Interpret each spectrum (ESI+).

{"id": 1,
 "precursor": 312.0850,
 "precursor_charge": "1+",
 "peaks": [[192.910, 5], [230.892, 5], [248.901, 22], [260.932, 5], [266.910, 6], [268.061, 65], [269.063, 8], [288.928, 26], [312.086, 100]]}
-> Tentative composition C12H19KNO6+. This ion alone may not settle the call. Retention time: 1.8 min.
Peak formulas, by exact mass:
- 312.086 C12H19KNO6+ precursor
- 268.061 C10H15KNO5+ (loss of C2H4O)

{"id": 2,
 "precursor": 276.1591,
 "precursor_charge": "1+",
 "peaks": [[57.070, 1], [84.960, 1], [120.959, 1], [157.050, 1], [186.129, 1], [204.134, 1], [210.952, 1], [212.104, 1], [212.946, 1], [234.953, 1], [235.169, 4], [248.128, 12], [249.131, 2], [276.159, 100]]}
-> Mass differences fit C2H4 to 248.128. By mass alone: 57.070 C4H9+. No formula scored well. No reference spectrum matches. Retention time: 1.8 min.

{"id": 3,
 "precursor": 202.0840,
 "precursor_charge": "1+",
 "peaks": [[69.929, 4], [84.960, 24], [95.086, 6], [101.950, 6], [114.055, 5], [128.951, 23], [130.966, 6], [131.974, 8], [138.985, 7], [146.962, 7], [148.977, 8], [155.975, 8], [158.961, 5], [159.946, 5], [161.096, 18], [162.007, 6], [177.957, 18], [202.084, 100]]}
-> Reads as calcium adduct ion (CaC6H19O3Na+). Retention time: 1.8 min.

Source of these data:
Acquired on: Q Exactive
Study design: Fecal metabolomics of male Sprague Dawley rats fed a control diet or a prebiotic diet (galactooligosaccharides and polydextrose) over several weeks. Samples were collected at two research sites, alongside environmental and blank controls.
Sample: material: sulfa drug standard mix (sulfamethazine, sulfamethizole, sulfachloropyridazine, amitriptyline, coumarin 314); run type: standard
Data set: ONR RatStudy
